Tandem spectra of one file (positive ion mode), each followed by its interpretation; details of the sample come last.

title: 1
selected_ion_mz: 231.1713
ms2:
  84.0447: 23  # C4H6NO+
  86.0977: 65
  87.1021: 4
  110.0744: 5
  116.0714: 100  # C5H10NO2+
  117.0719: 5
  118.0869: 3
  130.0853: 3
  132.1001: 3
  183.1237: 3
C11H23N2O3+; most likely C11H22N2O3 as [M+H]+. No structure assigned. A better scan would help confirm this. (p = 0.71). Retention time: 2.2 min.

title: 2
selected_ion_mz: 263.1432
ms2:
  84.0459: 16
  84.0812: 34  # C5H10N+
  86.0973: 100  # C5H12N+
  110.0696: 15
  111.0550: 10  # C5H7N2O+
  139.0868: 9  # C7H11N2O+
  147.1134: 9  # C6H15N2O2+
  167.0814: 13  # C8H11N2O2+ loss of C3H12OS
  195.0791: 16  # C6H15N2O3S+ loss of C5H8
  196.0800: 8  # C10H14NOS+ loss of CH9NO2
C11H23N2O3S+; most likely C11H22N2O3S as [M+H]+. No structure assigned. Likely class: Carboxylic acids and derivatives. (p = 0.77). Retention time: 2.1 min.

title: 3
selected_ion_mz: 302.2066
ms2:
  84.0446: 22  # C4H6NO+
  84.0828: 17
  86.0611: 52
  86.0970: 100  # C5H12N+
  110.0748: 17
  113.0704: 34  # C5H9N2O+
  129.1019: 41  # C6H13N2O+
  143.0808: 20  # C6H11N2O2+
  145.0990: 33
  185.0761: 15
Ion formula probably C14H28N3O4+. A better scan would help confirm this. (p = 0.87). Retention time: 2.2 min.
Chance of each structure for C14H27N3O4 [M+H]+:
0.12 Ile-Gly-Ile, CCC(C)C(N)C(=O)NCC(=O)NC(C(=O)O)C(C)CC
0.05 Ile-Leu-Gly, CCC(C)C(N)C(=O)NC(CC(C)C)C(=O)NCC(=O)O
0.05 Ile-Ile-Gly, CCC(C)C(N)C(=O)NC(C(=O)NCC(=O)O)C(C)CC
0.04 Leu-Ile-Gly, CCC(C)C(NC(=O)C(N)CC(C)C)C(=O)NCC(=O)O
0.74 other

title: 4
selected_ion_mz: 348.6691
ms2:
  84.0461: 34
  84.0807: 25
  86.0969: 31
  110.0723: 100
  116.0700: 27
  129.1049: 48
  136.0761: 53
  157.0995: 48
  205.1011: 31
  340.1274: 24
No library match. Formula: undetermined. Small ions: 136.0761 C8H10NO+, 116.0700 C5H10NO2+, 86.0969 C5H12N+, 84.0807 C5H10N+. Retention time: 2.2 min.

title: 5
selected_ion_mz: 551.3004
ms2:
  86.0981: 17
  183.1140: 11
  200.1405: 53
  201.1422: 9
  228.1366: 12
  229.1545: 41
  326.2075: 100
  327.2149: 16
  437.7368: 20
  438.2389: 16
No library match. Formula: undetermined. Retention time: 2.7 min.

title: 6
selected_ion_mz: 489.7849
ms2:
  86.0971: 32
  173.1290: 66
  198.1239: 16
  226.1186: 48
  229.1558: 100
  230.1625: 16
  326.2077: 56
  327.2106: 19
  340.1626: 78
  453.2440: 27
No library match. Formula: undetermined. Small ions: 86.0971 C5H12N+. Retention time: 2.8 min.

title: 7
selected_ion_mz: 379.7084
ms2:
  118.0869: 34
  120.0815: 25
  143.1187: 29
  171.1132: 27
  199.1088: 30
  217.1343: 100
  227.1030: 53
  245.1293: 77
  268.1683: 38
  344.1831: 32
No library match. Formula: undetermined. Small ions: 143.1187 C7H15N2O+, 120.0815 C8H10N+, 118.0869 C5H12NO2+. Retention time: 2.8 min.

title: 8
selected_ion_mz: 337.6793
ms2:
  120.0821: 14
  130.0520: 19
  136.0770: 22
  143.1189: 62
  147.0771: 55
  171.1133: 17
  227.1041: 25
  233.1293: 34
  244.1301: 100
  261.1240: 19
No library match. Formula: undetermined. Retention time: 2.4 min.

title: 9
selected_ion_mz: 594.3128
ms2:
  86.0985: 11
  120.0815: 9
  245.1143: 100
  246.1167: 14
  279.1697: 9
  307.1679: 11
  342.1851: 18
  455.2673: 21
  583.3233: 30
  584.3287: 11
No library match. Formula: undetermined. Small ions: 120.0815 C8H10N+. Retention time: 2.8 min.

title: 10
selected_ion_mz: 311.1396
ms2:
  107.0507: 48
  113.0340: 15  # C4H5N2O2+
  114.0423: 15
  116.0703: 12  # C5H10NO2+
  120.0828: 99
  136.0760: 100  # C8H10NO+
  147.0673: 19  # C9H9NO+•
  185.0962: 12  # C13H13O+
  238.1218: 24  # C16H16NO+ loss of C2H3NO2
  311.1409: 16  # C18H19N2O3+ (precursor)
C18H19N2O3+; most likely C18H18N2O3 as [M+H]+. No structure assigned. (p = 0.80). Retention time: 2.8 min.
Chance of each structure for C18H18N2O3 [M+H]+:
0.33 cyclo(L-Tyr-Phe), O=C1NC(Cc2ccc(O)cc2)C(=O)NC1Cc1ccccc1
0.67 other

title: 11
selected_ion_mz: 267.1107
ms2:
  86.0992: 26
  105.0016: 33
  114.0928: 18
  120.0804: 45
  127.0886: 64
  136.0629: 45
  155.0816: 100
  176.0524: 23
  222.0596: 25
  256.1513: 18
Ion formula probably C11H15N4O4+. A better scan would help confirm this. Retention time: 2.8 min.

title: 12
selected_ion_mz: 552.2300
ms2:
  84.0457: 7
  84.0824: 17
  127.0886: 7
  129.1021: 10  # C6H13N2O+
  136.0760: 90  # C8H10NO+
  137.0792: 9
  159.0788: 16  # C9H9N3+•
  187.0711: 11  # C7H11N2O4+
  203.1027: 100  # C8H15N2O4+
  204.1061: 8
Tentatively CC(NC(=O)C(N)CC(=O)O)C(=O)NC(Cc1ccc(O)cc1)C(=O)N1CCCC1C(=O)NC(CO)C(=O)O or a related isomer (C24H33N5O10, [M+H]+). Likely class: Polypeptides. (p = 0.51). Retention time: 2.2 min.
Chance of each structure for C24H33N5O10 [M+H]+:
0.07 CC(NC(=O)C(N)CC(=O)O)C(=O)NC(Cc1ccc(O)cc1)C(=O)N1CCCC1C(=O)NC(CO)C(=O)O
0.03 NCC(=O)NC(CCC(=O)O)C(=O)NC(Cc1ccc(O)cc1)C(=O)N1CCCC1C(=O)NC(CO)C(=O)O (in silico)
0.90 other

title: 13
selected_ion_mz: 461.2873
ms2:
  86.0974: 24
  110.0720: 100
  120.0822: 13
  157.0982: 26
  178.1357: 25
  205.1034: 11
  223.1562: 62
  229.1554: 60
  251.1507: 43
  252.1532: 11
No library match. Formula: undetermined. Small ions: 86.0974 C5H12N+. Retention time: 2.5 min.

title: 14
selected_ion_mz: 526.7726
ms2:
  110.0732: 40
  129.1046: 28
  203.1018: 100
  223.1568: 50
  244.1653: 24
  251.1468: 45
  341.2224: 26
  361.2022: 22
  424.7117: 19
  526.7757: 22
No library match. Formula: undetermined. Retention time: 2.2 min.

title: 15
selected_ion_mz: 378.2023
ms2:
  84.0821: 14
  86.0973: 16  # C5H12N+
  110.0727: 29
  116.0709: 32  # C5H10NO2+
  120.0808: 16  # C8H10N+
  129.1032: 16  # C6H13N2O+
  136.0768: 100
  137.0795: 17
  221.1053: 19  # C12H15NO3+•
  235.1436: 23  # C13H19N2O2+
Ion formula C19H28N3O5+; adduct and structure open. Likely class: Carboxylic acids and derivatives. (p = 0.98). Retention time: 2.3 min.

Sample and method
Acquired on: maXis
Preparation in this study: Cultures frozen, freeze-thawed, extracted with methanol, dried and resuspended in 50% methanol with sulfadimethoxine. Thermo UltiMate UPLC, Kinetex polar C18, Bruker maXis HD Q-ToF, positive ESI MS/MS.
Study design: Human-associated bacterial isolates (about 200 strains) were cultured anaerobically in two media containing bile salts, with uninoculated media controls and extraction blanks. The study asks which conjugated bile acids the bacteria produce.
Sample metadata: run type: medium control; strain: Treponema denticola AL_2; extract: methanol; medium: reinforced clostridial medium with bile salts; method: polar C18 reverse phase, positive ESI, maXis Q-ToF; time: 72 h anaerobic incubation
Study: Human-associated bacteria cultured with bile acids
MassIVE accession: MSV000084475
